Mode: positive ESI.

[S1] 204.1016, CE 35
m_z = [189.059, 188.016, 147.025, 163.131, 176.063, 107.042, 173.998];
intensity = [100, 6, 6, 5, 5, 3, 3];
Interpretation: Ion formula probably C12H14NO2+. This scan alone may not settle the call. Much of the strong signal is not assigned to this ion. Retention 4890 s.

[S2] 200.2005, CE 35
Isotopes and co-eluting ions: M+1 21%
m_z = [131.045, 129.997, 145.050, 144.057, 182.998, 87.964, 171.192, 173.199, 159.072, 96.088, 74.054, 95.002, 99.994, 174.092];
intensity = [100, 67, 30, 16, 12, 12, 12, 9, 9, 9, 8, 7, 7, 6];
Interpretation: Ion formula probably C12H26NO+. Much of the strong signal is not assigned to this ion. Retention 4866 s.

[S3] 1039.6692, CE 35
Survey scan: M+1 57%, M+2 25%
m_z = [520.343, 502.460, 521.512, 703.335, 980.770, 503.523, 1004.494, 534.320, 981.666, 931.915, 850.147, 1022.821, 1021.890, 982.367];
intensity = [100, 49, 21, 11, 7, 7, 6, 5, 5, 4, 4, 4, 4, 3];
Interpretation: Ion formula probably C52H101N2O14P2+. Another ion of the same compound would help confirm this. Much of the strong signal is not assigned to this ion. Retention 4879 s.

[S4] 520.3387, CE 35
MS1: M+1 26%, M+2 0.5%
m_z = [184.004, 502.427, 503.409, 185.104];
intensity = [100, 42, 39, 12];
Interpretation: Ion formula probably C26H51NO7P+. This scan alone may not settle the call. Retention 4907 s.

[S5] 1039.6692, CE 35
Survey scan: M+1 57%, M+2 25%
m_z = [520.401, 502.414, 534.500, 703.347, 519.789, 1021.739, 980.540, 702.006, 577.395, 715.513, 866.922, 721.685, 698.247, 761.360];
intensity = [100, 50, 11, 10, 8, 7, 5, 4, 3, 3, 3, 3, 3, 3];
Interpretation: Ion formula probably C52H101N2O14P2+. Another ion of the same compound would help confirm this. Much of the strong signal is not assigned to this ion. Retention 4879 s.

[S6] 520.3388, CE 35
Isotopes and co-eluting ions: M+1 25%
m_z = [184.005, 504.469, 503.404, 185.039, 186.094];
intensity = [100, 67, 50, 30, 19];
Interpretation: Ion formula probably C26H51NO7P+. This scan alone may not settle the call. Much of the strong signal is not assigned to this ion. Retention 4909 s.

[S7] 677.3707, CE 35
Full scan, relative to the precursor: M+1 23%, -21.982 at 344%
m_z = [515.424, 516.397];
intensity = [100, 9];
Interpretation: Ranked ion formulas (unconfirmed): C35H60NaO7P2+ (85% of fragment height). Top candidate: [M+Na]+ of C35H60O7P2. Retention 4851 s.

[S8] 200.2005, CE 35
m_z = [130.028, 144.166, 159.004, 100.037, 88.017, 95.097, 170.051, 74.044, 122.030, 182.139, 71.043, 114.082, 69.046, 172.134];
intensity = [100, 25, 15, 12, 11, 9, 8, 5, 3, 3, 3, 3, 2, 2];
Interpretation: Ion formula probably C12H26NO+. This scan alone may not settle the call. Much of the strong signal is not assigned to this ion. Retention 4878 s.

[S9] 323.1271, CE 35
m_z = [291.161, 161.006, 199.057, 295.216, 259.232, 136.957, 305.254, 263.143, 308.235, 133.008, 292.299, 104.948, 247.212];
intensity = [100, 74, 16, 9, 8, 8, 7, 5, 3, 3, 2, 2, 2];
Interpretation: Ion formula probably C20H19O4+. This scan alone may not settle the call. Much of the strong signal is not assigned to this ion. Retention 4917 s.

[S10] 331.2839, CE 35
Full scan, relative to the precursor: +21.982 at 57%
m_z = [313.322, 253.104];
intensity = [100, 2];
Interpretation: Ion formula probably C19H39O4+. This scan alone may not settle the call. Much of the strong signal is not assigned to this ion. Retention 4856 s.

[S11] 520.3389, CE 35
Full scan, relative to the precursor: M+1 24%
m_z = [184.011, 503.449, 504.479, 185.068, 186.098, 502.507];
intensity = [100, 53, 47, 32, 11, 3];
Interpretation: Ion formula probably C26H51NO7P+. This scan alone may not settle the call. Much of the strong signal is not assigned to this ion. Retention 4877 s.

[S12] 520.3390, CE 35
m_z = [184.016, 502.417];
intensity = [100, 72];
assignment = ["C7H7NO3P+", ""]
Interpretation: A weak lead: LPC 18:2, C26H50NO7P, [M+H]+. This scan alone may not settle the call. Estimated probability 0.67. The spectrum may be mixed. Retention 4867 s.

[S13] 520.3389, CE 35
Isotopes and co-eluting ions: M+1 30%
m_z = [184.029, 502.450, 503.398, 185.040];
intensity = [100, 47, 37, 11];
assignment = ["C8H9O3P+•", "", "", ""]
Interpretation: Ion formula probably C26H51NO7P+. This scan alone may not settle the call. Estimated probability 0.77. Retention 4869 s.

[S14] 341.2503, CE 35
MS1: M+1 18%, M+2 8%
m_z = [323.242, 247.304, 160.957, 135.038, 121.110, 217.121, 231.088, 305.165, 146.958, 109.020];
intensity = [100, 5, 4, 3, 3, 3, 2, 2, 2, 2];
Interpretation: Ranked ion formulas (unconfirmed): C20H37O2S+ (36% of fragment height). Retention 4891 s.

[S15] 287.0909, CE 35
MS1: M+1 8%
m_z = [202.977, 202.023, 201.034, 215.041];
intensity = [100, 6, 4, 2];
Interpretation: Ion formula probably C16H15O5+. This scan alone may not settle the call. Much of the strong signal is not assigned to this ion. Retention 4871 s.

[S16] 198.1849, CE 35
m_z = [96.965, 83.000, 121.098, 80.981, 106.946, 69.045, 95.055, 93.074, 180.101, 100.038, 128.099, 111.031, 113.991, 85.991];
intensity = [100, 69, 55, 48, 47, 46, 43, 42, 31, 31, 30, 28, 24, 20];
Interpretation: Ion formula probably C12H24NO+. Much of the strong signal is not assigned to this ion. Retention 4872 s.

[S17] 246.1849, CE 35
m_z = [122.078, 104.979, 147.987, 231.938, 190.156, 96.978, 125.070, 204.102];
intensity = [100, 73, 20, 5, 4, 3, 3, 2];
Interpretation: Ion formula probably C16H24NO+. Much of the strong signal is not assigned to this ion. Retention 4922 s.

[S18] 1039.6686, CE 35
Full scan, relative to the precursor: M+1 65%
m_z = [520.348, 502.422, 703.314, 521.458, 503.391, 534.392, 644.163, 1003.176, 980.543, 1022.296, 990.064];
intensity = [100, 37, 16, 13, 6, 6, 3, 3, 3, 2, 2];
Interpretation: Ion formula probably C52H101N2O14P2+. Another ion of the same compound would help confirm this. Much of the strong signal is not assigned to this ion. Retention 4881 s.

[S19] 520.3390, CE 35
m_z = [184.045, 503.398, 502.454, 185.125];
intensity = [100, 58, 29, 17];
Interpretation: Ion formula probably C26H51NO7P+. Much of the strong signal is not assigned to this ion. The spectrum may be mixed. Retention 4868 s.

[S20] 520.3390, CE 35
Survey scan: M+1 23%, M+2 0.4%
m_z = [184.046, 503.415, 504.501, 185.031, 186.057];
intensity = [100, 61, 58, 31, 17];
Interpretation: Ion formula probably C26H51NO7P+. Much of the strong signal is not assigned to this ion. Retention 4911 s.

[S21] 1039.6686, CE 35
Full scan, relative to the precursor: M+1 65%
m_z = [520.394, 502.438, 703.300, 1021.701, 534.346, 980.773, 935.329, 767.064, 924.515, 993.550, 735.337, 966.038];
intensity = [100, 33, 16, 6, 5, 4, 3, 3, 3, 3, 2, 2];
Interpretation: Ion formula probably C52H101N2O14P2+. Another ion of the same compound would help confirm this. Much of the strong signal is not assigned to this ion. Retention 4881 s.

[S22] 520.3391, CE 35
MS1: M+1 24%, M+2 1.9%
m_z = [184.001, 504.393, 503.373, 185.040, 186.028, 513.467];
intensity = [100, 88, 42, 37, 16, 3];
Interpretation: A weak lead: LPC 18:2, C26H51NO7P, [M]+. Retention 4874 s.

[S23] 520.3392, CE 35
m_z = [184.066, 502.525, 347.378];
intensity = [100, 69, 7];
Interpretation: Ion formula probably C26H51NO7P+. This scan alone may not settle the call. The spectrum may be mixed. Retention 4865 s.

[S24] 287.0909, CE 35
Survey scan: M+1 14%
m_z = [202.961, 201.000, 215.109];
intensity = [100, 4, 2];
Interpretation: Ion formula probably C16H15O5+. This scan alone may not settle the call. Much of the strong signal is not assigned to this ion. Retention 4875 s.

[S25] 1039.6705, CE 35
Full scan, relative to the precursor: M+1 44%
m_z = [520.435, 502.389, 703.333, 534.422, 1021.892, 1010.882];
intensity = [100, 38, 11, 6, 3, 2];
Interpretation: Ion formula probably C52H101N2O14P2+. Another ion of the same compound would help confirm this. Much of the strong signal is not assigned to this ion. Retention 4883 s.

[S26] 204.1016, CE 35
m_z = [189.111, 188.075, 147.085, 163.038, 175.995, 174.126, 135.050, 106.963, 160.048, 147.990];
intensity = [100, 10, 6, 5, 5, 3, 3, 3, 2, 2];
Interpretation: Ion formula probably C12H14NO2+. This scan alone may not settle the call. Much of the strong signal is not assigned to this ion. Retention 4892 s.

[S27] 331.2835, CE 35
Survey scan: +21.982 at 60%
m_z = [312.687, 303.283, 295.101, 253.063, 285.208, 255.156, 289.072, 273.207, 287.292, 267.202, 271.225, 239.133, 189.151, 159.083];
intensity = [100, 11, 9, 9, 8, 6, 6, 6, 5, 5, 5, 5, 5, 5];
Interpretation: Ion formula probably C19H39O4+. This scan alone may not settle the call. Much of the strong signal is not assigned to this ion. Retention 4858 s.

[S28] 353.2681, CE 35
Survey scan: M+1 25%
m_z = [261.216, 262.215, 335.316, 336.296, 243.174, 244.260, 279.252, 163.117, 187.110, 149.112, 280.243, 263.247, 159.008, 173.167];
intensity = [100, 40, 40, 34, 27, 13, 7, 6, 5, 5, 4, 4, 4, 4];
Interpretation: Ion formula probably C21H37O4+. This spectrum alone may not be enough to confirm it. Much of the strong signal is not assigned to this ion. Retention 4843 s.

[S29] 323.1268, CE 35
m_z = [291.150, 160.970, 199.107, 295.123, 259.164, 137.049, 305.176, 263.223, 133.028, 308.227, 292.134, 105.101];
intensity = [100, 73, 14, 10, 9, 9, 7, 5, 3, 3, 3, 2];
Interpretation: Ion formula probably C20H19O4+. This scan alone may not settle the call. Much of the strong signal is not assigned to this ion. Retention 4919 s.

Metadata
Listed for the study as a whole: Petroselinum crispum, blank sample
MS platform: LTQ-FT (Thermo Fisher Scientific)
This injection: treatment: cultivation shelf grown; tissue: shoot; organism: Petroselinum crispum
Dataset: LC-MS analysis of parsley
Repository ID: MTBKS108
